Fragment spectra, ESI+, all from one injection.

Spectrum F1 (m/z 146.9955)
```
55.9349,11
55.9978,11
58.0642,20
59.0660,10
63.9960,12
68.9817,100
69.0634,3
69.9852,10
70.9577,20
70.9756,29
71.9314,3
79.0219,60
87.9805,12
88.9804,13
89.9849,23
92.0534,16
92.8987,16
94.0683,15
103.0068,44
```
Reads as inorganic or metal-containing ion. This scan alone may not settle the call. (p = 0.78). It comes off at 0.9 min.

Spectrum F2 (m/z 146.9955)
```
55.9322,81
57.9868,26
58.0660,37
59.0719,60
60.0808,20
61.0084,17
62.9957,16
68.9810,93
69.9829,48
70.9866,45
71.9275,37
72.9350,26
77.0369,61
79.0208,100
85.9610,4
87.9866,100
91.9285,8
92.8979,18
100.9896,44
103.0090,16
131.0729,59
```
Reads as inorganic or metal-containing ion. This scan alone may not settle the call. (p = 0.78). It comes off at 0.9 min.

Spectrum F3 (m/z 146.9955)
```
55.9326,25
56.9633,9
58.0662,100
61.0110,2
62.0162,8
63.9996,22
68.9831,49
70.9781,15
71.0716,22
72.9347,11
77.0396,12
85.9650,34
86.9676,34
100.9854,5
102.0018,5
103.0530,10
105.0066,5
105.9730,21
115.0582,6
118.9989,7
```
Ion formula probably C4H4ClN2O2+. This scan alone may not settle the call. Some main peaks are unassigned, so the spectrum may be mixed. It comes off at 0.9 min.

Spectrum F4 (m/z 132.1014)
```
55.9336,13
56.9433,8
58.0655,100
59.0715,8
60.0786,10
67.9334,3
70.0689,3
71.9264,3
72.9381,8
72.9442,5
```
Ion C6H14NO2+, likely [M+H]+ of C6H13NO2; structure open. Class: Carboxylic acids and derivatives. (p = 0.72). It comes off at 0.9 min.
Peak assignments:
  58.0655 C3H8N+ (C3H6O2 lost)

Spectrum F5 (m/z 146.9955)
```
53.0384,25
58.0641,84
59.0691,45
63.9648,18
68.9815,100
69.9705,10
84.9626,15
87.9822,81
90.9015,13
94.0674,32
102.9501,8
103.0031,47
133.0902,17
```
Ion formula probably C4H4ClN2O2+. This scan alone may not settle the call. Some main peaks are unassigned, so the spectrum may be mixed. It comes off at 0.9 min.

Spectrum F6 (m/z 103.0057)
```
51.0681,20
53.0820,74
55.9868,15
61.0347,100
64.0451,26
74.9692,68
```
Reads as inorganic or metal-containing ion. This scan alone may not settle the call. (p = 0.78). It comes off at 0.9 min.

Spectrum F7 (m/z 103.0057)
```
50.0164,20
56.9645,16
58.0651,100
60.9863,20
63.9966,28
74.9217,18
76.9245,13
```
Neutral losses: C2H6O to 56.9645. It comes off at 0.9 min.

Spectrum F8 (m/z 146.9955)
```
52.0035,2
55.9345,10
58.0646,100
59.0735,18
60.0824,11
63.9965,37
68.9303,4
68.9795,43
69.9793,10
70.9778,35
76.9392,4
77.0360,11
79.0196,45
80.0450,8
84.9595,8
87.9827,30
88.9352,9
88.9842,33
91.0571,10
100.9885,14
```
Reads as inorganic or metal-containing ion. This scan alone may not settle the call. (p = 0.78). It comes off at 0.9 min.

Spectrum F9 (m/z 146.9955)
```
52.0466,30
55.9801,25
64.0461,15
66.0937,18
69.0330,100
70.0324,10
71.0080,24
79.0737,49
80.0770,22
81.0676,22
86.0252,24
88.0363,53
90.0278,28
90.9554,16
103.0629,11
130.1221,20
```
Ion formula probably C4H4ClN2O2+. This scan alone may not settle the call. Some main peaks are unassigned, so the spectrum may be mixed. It comes off at 0.9 min.

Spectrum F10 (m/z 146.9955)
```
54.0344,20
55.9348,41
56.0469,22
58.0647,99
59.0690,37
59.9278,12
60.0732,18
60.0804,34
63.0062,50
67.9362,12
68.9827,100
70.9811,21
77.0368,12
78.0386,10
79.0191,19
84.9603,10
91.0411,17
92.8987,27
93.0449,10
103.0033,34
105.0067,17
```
Ion formula probably C4H4ClN2O2+. This scan alone may not settle the call. Some main peaks are unassigned, so the spectrum may be mixed. It comes off at 0.9 min.

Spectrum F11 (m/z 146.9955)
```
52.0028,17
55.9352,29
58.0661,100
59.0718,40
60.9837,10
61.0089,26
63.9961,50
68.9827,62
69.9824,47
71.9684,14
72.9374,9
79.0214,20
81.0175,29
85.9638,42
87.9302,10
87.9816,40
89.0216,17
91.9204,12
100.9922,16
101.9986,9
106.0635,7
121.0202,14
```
Reads as inorganic or metal-containing ion. This scan alone may not settle the call. (p = 0.78). It comes off at 0.9 min.

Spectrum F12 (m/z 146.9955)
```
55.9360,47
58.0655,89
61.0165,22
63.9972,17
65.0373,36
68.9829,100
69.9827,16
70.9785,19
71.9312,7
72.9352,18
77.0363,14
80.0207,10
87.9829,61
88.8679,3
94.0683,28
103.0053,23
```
Reads as inorganic or metal-containing ion. This scan alone may not settle the call. (p = 0.76). It comes off at 0.9 min.

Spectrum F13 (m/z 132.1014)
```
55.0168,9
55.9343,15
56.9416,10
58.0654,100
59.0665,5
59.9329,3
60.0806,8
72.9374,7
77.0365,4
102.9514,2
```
Ion C6H14NO2+, likely [M+H]+ of C6H13NO2; structure open. Class: Carboxylic acids and derivatives. (p = 0.72). It comes off at 0.9 min.
Peak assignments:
  55.0168 C3H3O+ (C3H11NO lost)
  58.0654 C3H8N+ (C3H6O2 lost)
  60.0806 C3H10N+ (C3H4O2 lost)

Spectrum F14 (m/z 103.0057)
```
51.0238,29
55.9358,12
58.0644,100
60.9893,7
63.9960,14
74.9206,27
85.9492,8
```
Unassigned. It comes off at 0.9 min.

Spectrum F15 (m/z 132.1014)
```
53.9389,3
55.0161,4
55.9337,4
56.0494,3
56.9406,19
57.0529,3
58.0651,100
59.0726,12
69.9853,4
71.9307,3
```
Ion C6H14NO2+, likely [M+H]+ of C6H13NO2; structure open. Class: Carboxylic acids and derivatives. (p = 0.71). It comes off at 0.9 min.
Peak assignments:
  58.0651 C3H8N+ (C3H6O2 lost)

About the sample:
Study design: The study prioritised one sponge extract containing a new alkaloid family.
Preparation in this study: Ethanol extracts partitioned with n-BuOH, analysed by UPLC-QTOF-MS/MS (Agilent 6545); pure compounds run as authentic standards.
Method: UPLC-QTOF MS/MS, Agilent 6545
Run type: standard
Project: Marine Specimens Lab
